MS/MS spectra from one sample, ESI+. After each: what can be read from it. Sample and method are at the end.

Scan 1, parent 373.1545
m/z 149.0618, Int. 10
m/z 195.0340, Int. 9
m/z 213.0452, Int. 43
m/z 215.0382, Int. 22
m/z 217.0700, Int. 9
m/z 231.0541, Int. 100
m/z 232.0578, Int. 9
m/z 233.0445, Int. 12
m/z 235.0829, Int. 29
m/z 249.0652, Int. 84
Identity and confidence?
Likely metal adduct ion. Eluted at 183 s.

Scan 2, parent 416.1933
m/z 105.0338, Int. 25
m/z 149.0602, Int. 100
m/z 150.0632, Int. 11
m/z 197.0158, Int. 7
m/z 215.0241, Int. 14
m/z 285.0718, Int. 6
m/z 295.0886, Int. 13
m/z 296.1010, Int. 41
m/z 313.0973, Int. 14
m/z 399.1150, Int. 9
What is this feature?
Best ion formula, uncertain: C19H30NO9+. Eluted at 270 s.
Annotated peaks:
105.0338 C7H5O+
149.0602 C9H9O2+
296.1010 C10H18NO9+

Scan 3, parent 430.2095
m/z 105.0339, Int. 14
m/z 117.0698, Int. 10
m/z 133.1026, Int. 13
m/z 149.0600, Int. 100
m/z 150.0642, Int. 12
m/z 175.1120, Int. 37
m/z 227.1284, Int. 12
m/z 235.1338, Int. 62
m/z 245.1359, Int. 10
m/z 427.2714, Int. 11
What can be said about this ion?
C20H32NO9+; most likely C20H28O9 as [M+NH4]+. No structure assigned. Eluted at 286 s.
Annotated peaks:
105.0339 C7H5O+
117.0698 C9H9+
133.1026 C10H13+
149.0600 C9H9O2+
175.1120 C12H15O+
227.1284 C12H19O4+
235.1338 C14H19O3+
245.1359 C12H21O5+

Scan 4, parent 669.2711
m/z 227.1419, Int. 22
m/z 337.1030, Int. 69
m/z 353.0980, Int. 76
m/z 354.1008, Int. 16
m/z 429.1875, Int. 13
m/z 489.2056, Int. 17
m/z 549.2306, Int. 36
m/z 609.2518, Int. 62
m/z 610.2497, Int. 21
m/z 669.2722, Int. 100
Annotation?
Best ion formula, uncertain: C30H46NaO15+. Eluted at 315 s.
Annotated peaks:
429.1875 C22H30NaO7+
489.2056 C24H34NaO9+
609.2518 C28H42NaO13+ loss of C2H4O2
669.2722 C30H46NaO15+ precursor

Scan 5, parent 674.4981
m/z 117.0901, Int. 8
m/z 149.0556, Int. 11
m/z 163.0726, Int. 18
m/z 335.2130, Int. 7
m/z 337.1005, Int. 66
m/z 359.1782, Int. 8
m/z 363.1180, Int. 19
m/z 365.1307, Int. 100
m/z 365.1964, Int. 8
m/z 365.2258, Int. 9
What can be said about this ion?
Best ion formula, uncertain: C33H72NO12+. Eluted at 357 s.

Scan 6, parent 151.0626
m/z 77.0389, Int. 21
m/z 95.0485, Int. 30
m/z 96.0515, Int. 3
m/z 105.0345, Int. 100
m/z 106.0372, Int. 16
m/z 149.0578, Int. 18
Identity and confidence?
The ion is C6H7N4O+. A better scan would help confirm this. Some main peaks are unassigned, so the spectrum may be mixed. Eluted at 360 s.

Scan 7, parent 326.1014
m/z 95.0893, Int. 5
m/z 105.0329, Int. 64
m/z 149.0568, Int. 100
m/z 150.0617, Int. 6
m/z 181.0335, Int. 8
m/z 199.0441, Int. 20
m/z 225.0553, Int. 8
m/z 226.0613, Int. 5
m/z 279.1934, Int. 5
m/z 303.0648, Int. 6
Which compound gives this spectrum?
Ranked ion formulas (unconfirmed): C10H20N3O7S+ (score 0.11, explains 77%). Eluted at 368 s.

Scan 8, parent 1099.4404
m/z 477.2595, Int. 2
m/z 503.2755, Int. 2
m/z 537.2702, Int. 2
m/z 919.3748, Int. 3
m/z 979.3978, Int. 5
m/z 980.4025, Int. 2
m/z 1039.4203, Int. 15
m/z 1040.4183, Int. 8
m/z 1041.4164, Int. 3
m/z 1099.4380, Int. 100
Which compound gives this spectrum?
Precursor loses C2H4O2 to 1039.4203, C6H12O6 to 919.3748. Eluted at 375 s.

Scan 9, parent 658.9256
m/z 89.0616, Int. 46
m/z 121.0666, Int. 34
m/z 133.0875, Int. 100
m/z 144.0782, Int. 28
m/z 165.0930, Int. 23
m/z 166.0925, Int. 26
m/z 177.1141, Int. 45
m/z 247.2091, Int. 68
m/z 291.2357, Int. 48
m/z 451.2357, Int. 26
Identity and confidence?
By mass alone: 89.0616 C4H9O2+. Often a marker: 89.0616 (polyethylene glycol unit); isomers are possible. Eluted at 419 s.

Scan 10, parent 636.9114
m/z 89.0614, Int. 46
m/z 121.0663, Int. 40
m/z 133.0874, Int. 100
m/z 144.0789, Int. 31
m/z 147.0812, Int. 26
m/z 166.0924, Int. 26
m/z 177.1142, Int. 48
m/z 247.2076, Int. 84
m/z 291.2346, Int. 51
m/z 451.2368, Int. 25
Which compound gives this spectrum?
By mass alone: 89.0614 C4H9O2+. Often a marker: 89.0614 (polyethylene glycol unit); isomers are possible. Eluted at 421 s.

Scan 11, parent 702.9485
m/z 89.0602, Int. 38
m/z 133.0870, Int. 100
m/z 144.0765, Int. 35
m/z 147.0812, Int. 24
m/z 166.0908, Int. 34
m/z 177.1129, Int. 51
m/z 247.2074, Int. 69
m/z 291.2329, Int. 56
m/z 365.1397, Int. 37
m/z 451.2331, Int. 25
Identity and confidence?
By mass alone: 89.0602 C4H9O2+. Often a marker: 89.0602 (polyethylene glycol unit); isomers are possible. Eluted at 424 s.

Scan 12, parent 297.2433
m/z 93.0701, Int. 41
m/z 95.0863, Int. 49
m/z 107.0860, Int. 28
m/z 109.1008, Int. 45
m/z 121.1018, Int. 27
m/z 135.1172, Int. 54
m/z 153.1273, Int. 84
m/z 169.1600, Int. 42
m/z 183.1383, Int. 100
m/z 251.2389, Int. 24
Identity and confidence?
The ion is C18H33O3+. Eluted at 424 s.
Annotated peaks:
93.0701 C7H9+
95.0863 C7H11+
107.0860 C8H11+
109.1008 C8H13+
121.1018 C9H13+
135.1172 C10H15+
153.1273 C10H17O+
169.1600 C11H21O+
183.1383 C11H19O2+
251.2389 C17H31O+ loss of CH2O2

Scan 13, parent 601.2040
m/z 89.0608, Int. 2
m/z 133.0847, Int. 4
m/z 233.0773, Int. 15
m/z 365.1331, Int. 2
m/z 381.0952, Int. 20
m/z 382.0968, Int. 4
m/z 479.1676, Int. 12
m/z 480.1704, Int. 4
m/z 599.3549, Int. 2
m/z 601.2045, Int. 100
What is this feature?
Best ion formula, uncertain: C25H38NaO15+. The call may need more than this one scan. Eluted at 431 s.

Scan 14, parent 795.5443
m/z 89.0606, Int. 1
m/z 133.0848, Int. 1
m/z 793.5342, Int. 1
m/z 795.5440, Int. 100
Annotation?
C39H80NaO14+; most likely C39H80O14 as [M+Na]+. No structure assigned. This ion alone may not settle the call. Eluted at 432 s.
Annotated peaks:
89.0606 C4H9O2+
133.0848 C6H13O3+
795.5440 C39H80NaO14+ precursor

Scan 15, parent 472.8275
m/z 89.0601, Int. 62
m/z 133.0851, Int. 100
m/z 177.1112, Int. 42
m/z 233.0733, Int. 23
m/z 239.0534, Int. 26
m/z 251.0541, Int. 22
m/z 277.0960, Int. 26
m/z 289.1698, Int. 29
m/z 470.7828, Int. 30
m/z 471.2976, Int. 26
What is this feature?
By mass alone: 89.0601 C4H9O2+. Often a marker: 89.0601 (polyethylene glycol unit); isomers are possible. Eluted at 435 s.

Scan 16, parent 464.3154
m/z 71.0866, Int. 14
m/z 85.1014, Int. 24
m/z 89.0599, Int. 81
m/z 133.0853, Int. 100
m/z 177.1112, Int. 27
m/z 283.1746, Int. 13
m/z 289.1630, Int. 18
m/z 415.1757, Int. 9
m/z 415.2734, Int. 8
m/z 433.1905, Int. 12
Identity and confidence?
By mass alone: 89.0599 C4H9O2+, 85.1014 C6H13+, 71.0866 C5H11+. Often a marker: 89.0599 (polyethylene glycol unit); isomers are possible. Eluted at 440 s.

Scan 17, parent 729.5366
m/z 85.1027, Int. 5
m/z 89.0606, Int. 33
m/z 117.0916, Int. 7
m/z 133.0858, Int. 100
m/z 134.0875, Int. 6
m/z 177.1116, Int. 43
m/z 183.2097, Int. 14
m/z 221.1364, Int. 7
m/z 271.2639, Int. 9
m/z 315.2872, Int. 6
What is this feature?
[M+H]+ of C37H76O13; a weak lead is CCCCCCCCCCCCCOCCOCCOCCOCCOCCOCCOCCOCCOCCOCCOCCOCCO or something close to it. Class: Organooxygen compounds. Eluted at 443 s.
Possible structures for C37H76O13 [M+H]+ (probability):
CCCCCCCCCCCCCOCCOCCOCCOCCOCCOCCOCCOCCOCCOCCOCCOCCO 36%
CC(C)CCCCCCCCCCOCCOCCOCCOCCOCCOCCOCCOCCOCCOCCOCCOCCO 6%
CCCCCCC(CCCCC)COCCOCCOCCOCCOCCOCCOCCOCCOCCOCCOCCOCCO 5%
CCCCCCCC(CCCCC)OCCOCCOCCOCCOCCOCCOCCOCCOCCOCCOCCOCCO 4%
something else 49%
Annotated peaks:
85.1027 C6H13+
89.0606 C4H9O2+
117.0916 C6H13O2+
133.0858 C6H13O3+
177.1116 C8H17O4+
183.2097 C13H27+
221.1364 C10H21O5+
271.2639 C17H35O2+
315.2872 C19H39O3+

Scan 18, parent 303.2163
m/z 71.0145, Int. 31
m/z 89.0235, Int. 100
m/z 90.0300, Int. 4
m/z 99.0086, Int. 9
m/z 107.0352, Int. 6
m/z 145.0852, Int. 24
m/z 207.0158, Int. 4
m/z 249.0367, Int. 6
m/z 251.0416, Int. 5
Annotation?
[M+H]+ of C16H30O5; best candidate, uncertain: dibutyl 2-butoxybutanedioate, CCCCOC(=O)CC(OCCCC)C(=O)OCCCC. Eluted at 445 s.
Possible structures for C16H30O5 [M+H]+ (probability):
dibutyl 2-butoxybutanedioate, CCCCOC(=O)CC(OCCCC)C(=O)OCCCC 58%
bis(2-methylpropyl) 2-(2-methylpropoxy)butanedioate, CC(C)COC(=O)CC(OCC(C)C)C(=O)OCC(C)C 9%
something else 33%
Annotated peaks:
71.0145 C3H3O2+
89.0235 C3H5O3+
99.0086 C4H3O3+
107.0352 C3H7O4+
145.0852 C7H13O3+

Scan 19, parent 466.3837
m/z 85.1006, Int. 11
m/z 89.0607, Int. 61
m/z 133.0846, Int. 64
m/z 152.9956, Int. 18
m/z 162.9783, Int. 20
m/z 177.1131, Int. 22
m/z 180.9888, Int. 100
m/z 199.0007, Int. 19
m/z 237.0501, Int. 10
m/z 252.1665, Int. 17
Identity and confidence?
By mass alone: 89.0607 C4H9O2+, 85.1006 C6H13+. Often a marker: 89.0607 (polyethylene glycol unit); isomers are possible. Eluted at 450 s.

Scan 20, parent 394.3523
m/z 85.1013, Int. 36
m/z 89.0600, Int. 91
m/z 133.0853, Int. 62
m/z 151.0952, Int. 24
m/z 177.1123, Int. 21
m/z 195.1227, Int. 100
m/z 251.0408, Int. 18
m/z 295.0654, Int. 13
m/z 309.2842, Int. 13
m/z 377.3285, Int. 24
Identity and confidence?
C21H48NO5+; most likely C21H44O5 as [M+NH4]+. No structure assigned. Class: Organooxygen compounds. A better scan would help confirm this. Eluted at 451 s.
Possible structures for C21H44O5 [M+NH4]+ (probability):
2-[2-[2-(2-tridecoxyethoxy)ethoxy]ethoxy]ethanol, CCCCCCCCCCCCCOCCOCCOCCOCCO 12%
2-[2-[2-(2-tridecan-7-yloxyethoxy)ethoxy]ethoxy]ethanol, CCCCCCC(CCCCCC)OCCOCCOCCOCCO 6%
CCCCCCCCCCCC(C)OCCOCCOCCOCCO (in silico) 4%
something else 78%
Annotated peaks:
85.1013 C6H13+
151.0952 C6H15O4+
195.1227 C8H19O5+
377.3285 C21H45O5+ loss of NH3

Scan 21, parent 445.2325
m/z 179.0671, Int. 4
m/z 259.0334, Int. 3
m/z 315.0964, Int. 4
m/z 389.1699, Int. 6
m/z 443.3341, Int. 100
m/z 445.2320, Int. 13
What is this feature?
Best ion formula, uncertain: C20H39NaO7P+. Some main peaks are unassigned, so the spectrum may be mixed. Eluted at 454 s.

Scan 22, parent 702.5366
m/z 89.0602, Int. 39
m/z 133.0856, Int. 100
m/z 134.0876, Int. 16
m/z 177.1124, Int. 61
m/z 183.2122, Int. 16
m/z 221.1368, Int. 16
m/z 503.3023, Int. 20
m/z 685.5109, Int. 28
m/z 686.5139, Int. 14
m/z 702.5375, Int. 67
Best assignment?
[M+NH4]+ of C35H72O12; a weak lead is CCCCCCCCCCCCCOCCOCCOCCOCCOCCOCCOCCOCCOCCOCCOCCO or something close to it. Eluted at 455 s.
Possible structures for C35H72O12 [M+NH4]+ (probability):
CCCCCCCCCCCCCOCCOCCOCCOCCOCCOCCOCCOCCOCCOCCOCCO 41%
CC(C)CCCCCCCCCCOCCOCCOCCOCCOCCOCCOCCOCCOCCOCCOCCO 7%
something else 52%
Annotated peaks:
89.0602 C4H9O2+
133.0856 C6H13O3+
177.1124 C8H17O4+
183.2122 C13H27+
221.1368 C10H21O5+
503.3023 C22H47O12+
685.5109 C35H73O12+ loss of NH3
702.5375 C35H76NO12+ precursor

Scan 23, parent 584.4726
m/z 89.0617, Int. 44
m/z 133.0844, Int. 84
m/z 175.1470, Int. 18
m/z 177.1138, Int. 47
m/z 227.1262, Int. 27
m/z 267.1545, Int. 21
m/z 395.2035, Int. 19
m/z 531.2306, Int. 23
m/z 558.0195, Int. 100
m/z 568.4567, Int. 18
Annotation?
Best ion formula, uncertain: C30H66NO9+. Eluted at 483 s.
Annotated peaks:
89.0617 C4H9O2+
133.0844 C6H13O3+
175.1470 C13H19+
177.1138 C8H17O4+
227.1262 C12H19O4+

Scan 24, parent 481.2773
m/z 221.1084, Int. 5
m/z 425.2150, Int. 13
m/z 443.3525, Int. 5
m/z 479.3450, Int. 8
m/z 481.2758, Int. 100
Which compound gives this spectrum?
The ion is C24H42NaO8+. This ion alone may not settle the call. Eluted at 492 s.

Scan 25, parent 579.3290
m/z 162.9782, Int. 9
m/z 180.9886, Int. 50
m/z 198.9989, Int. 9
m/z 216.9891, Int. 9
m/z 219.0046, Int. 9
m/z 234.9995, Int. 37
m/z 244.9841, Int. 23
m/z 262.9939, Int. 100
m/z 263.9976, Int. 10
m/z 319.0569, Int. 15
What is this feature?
Best ion formula, uncertain: C28H52O10P+. Eluted at 493 s.
Annotated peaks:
162.9782 C4H4O5P+
180.9886 C4H6O6P+
198.9989 C4H8O7P+
216.9891 C7H6O6P+
219.0046 C7H8O6P+
234.9995 C7H8O7P+
244.9841 C8H6O7P+
262.9939 C8H8O8P+

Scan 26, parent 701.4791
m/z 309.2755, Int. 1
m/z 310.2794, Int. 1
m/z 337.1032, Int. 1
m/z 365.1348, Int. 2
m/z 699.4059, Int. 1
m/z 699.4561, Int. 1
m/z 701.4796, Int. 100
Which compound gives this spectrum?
Best ion formula, uncertain: C36H70NaO11+. A better scan would help confirm this. Eluted at 506 s.

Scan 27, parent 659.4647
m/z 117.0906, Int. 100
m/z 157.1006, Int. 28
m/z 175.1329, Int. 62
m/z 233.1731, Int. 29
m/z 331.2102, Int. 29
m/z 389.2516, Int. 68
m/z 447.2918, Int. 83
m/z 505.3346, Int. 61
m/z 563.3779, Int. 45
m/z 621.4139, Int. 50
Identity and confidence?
Ranked ion formulas (unconfirmed): C43H63O5+ (score 0.12, explains 90%). Eluted at 527 s.

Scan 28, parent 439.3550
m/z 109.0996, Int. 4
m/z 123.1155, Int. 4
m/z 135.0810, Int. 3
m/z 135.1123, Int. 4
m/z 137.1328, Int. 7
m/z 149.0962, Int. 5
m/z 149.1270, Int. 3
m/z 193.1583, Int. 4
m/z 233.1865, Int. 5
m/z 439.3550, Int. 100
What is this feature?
The ion is C30H47O2+. A better scan would help confirm this. Eluted at 544 s.
Annotated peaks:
109.0996 C8H13+
123.1155 C9H15+
135.0810 C9H11O+
137.1328 C10H17+
149.0962 C10H13O+
193.1583 C13H21O+
439.3550 C30H47O2+ precursor

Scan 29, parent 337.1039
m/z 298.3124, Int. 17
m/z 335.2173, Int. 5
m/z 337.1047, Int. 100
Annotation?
Best ion formula, uncertain: C18H18NaO5+. A better scan would help confirm this. Eluted at 547 s.

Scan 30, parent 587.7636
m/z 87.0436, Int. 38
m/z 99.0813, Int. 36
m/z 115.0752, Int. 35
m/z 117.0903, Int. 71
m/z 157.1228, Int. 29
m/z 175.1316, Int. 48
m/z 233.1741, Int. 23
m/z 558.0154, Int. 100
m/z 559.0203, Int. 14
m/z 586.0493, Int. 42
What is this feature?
By mass alone: 87.0436 C4H7O2+. Eluted at 624 s.

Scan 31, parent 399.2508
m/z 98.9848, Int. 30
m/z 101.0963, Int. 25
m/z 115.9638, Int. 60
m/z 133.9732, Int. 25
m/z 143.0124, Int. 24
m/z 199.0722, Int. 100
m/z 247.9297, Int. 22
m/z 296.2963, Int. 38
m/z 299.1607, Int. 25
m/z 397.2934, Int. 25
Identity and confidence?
[M+H]+ of C18H39O7P; best candidate, uncertain: Tri(butoxyethyl)phosphate, CCCCOCCOP(=O)(OCCOCCCC)OCCOCCCC. Eluted at 721 s.

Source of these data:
Species: Homo sapiens
Acquired on: maXis
Preparation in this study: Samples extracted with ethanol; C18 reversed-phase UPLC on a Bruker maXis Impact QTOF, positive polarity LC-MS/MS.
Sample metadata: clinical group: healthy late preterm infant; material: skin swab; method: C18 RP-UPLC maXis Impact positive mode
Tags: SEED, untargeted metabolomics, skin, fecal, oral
